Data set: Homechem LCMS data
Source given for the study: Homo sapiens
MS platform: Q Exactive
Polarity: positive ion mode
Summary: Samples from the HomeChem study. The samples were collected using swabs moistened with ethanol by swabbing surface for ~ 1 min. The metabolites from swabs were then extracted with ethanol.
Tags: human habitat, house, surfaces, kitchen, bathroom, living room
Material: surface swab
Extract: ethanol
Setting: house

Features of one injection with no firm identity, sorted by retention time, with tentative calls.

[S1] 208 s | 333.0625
- 85.0648 (7) <C5H9O+>
- 91.0540 (6) <C7H7+>
- 93.0699 (9) <C7H9+>
- 95.0855 (7) <C7H11+>
- 99.0439 (5) <C5H7O2+>
- 105.0696 (7) <C8H9+>
- 107.0854 (9) <C8H11+>
- 109.0646 (9) <C7H9O+>
- 119.0854 (8) <C9H11+>
- 121.0646 (6) <C8H9O+>
- 121.1011 (6) <C9H13+>
- 133.1018 (7) <C10H13+>
- 135.0804 (9) <C9H11O+>
- 137.0597 (18) <C8H9O2+>
- 145.1010 (8)
- 149.0959 (8) <C10H13O+>
- 161.0956 (8)
- 167.0701 (29) <C9H11O3+>
- 205.1226 (8)
- 275.1267 (6)
- 315.1944 (6)
- 333.0630 (100) <C12H14N4NaO4S+ precursor>
Call: [M+Na]+ of C12H14N4O4S; best candidate, uncertain: Sulfadimethoxine, COc1cc(NS(=O)(=O)c2ccc(N)cc2)nc(OC)n1. Likely class: Benzene and substituted derivatives. This ion alone may not settle the call.

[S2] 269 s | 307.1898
- 81.0701 (16) <C6H9+>
- 93.0699 (15) <C7H9+>
- 95.0491 (12) <C6H7O+>
- 95.0856 (17) <C7H11+>
- 99.0805 (12) <C6H11O+>
- 105.0699 (17) <C8H9+>
- 107.0856 (15) <C8H11+>
- 109.0649 (12) <C7H9O+>
- 119.0855 (15) <C9H11+>
- 121.0647 (13) <C8H9O+>
- 121.1012 (11) <C9H13+>
- 123.0803 (20) <C8H11O+>
- 133.1011 (14) <C10H13+>
- 145.1011 (18) <C11H13+>
- 149.0960 (13) <C10H13O+>
- 153.0909 (11) <C9H13O2+>
- 161.0961 (12) <C11H13O+>
- 163.1119 (18) <C11H15O+>
- 193.1219 (50) <C12H17O2+>
- 271.1688 (11) <C18H23O2+ (loss of 2 H2O)>
- 289.1806 (32) <C18H25O3+ (loss of H2O)>
- 307.1890 (100) <C18H27O4+ precursor>
Call: Ion formula C18H27O4+; adduct and structure open. This scan alone may not settle the call.

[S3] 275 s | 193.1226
- 81.0701 (10) <C6H9+>
- 83.0494 (12) <C5H7O+>
- 91.0544 (14) <C7H7+>
- 93.0700 (19) <C7H9+>
- 95.0492 (9) <C6H7O+ (loss of C6H10O)>
- 105.0700 (50) <C8H9+ (loss of C4H8O2)>
- 107.0856 (15) <C8H11+ (loss of C4H6O2)>
- 109.0649 (7) <C7H9O+ (loss of C5H8O)>
- 111.0806 (9) <C7H11O+ (loss of C5H6O)>
- 119.0858 (29) <C9H11+ (loss of C3H6O2)>
- 133.0644 (13) <C9H9O+ (loss of C3H8O)>
- 133.1013 (58) <C10H13+ (loss of C2H4O2)>
- 135.0805 (12) <C9H11O+ (loss of C3H6O)>
- 135.1166 (18) <C10H15+ (loss of C2H2O2)>
- 147.1170 (91) <C11H15+ (loss of CH2O2)>
- 149.0235 (100)
- 151.1118 (9) <C10H15O+ (loss of C2H2O)>
- 157.1010 (7) <C12H13+ (loss of 2 H2O)>
- 161.0597 (14)
- 175.1119 (27) <C12H15O+ (loss of H2O)>
- 175.1481 (25)
- 193.1226 (72) <C12H17O2+ precursor>
Call: Ion formula C12H17O2+; adduct and structure open.
Possible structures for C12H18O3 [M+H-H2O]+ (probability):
  Jasmonic acid, CCC=CCC1C(=O)CCC1CC(=O)O 0.13
  none of these 0.87

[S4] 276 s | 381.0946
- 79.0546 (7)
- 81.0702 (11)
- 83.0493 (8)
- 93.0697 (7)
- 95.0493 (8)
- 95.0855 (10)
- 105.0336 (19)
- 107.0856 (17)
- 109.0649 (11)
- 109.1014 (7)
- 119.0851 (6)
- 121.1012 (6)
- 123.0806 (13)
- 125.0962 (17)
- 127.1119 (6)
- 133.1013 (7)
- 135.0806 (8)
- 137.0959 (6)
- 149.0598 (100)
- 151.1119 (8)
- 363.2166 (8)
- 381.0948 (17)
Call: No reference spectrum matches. Formula candidates: C14H22O10P+ 0.58; C19H18NaO7+ 0.20; C25H17O2S+ 0.08. Under C14H22O10P+: assigned ions: 151.1119 C10H15O+, 149.0598 C9H9O2+, 137.0959 C9H13O+, 135.0806 C9H11O+, 133.1013 C10H13+, 127.1119 C8H15O+, 125.0962 C8H13O+, 123.0806 C8H11O+, 121.1012 C9H13+, 119.0851 C9H11+, 109.1014 C8H13+, 109.0649 C7H9O+, 107.0856 C8H11+, 105.0336 C7H5O+, 95.0855 C7H11+, 95.0493 C6H7O+, 93.0697 C7H9+, 83.0493 C5H7O+, 81.0702 C6H9+, 79.0546 C6H7+.

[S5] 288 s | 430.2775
- 81.0698 (3)
- 83.0491 (3)
- 91.0543 (4)
- 93.0700 (7) <C7H9+>
- 95.0490 (7) <C6H7O+>
- 95.0857 (3)
- 97.0647 (3)
- 107.0492 (44) <C7H7O+>
- 107.0858 (4) <C8H11+>
- 123.0807 (4) <C8H11O+>
- 135.0804 (38) <C9H11O+>
- 147.1172 (3)
- 149.0962 (7) <C10H13O+>
- 151.1121 (3)
- 159.1170 (3)
- 163.0754 (100) <C10H11O2+>
- 165.0914 (5) <C10H13O2+>
- 221.1180 (6) <C13H17O3+>
- 243.9378 (3)
- 256.7554 (3)
- 334.2459 (3)
- 391.2712 (3)
Call: Ion formula probably C20H41NNaO7+. This ion alone may not settle the call.

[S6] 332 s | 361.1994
- 81.0701 (10) <C6H9+>
- 85.0649 (9) <C5H9O+>
- 93.0699 (11) <C7H9+>
- 95.0855 (15) <C7H11+>
- 105.0699 (5) <C8H9+>
- 107.0857 (18) <C8H11+>
- 109.1013 (12) <C8H13+>
- 119.0852 (6) <C9H11+>
- 121.1012 (17) <C9H13+>
- 123.0804 (10) <C8H11O+>
- 125.0961 (28) <C8H13O+>
- 133.1013 (7) <C10H13+>
- 135.0803 (4) <C9H11O+>
- 139.1119 (4) <C9H15O+>
- 145.1014 (4) <C11H13+>
- 147.1169 (9) <C11H15+>
- 149.0965 (6) <C10H13O+>
- 149.1324 (16) <C11H17+>
- 159.1170 (5) <C12H15+>
- 187.1481 (5) <C14H19+>
- 189.1271 (13) <C13H17O+>
- 361.1988 (100) <C19H30NaO5+ precursor>
Call: Ion formula probably C19H30NaO5+. This ion alone may not settle the call.

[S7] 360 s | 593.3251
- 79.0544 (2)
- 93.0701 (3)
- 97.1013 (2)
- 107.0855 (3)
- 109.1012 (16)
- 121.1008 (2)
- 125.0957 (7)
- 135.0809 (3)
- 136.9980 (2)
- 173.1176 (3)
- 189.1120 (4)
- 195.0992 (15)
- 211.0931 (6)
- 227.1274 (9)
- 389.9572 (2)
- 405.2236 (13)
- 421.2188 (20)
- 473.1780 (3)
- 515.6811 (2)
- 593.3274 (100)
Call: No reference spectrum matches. No confident formula. Small ions: 173.1176 C9H17O3+, 135.0809 C9H11O+, 125.0957 C8H13O+, 121.1008 C9H13+, 109.1012 C8H13+, 107.0855 C8H11+, 97.1013 C7H13+, 93.0701 C7H9+, 79.0544 C6H7+.

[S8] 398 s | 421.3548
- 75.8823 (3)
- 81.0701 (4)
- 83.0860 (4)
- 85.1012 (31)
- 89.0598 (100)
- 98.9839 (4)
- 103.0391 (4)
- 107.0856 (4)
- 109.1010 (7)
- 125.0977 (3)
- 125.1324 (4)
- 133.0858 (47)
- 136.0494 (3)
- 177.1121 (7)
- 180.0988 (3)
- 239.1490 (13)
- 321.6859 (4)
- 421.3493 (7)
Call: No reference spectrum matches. No confident formula. Small ions: 133.0858 C6H13O3+, 109.1010 C8H13+, 89.0598 C4H9O2+, 85.1012 C6H13+. Commonly read as 133.0858 (polyethylene glycol unit), 89.0598 (polyethylene glycol unit), though other structures fit.
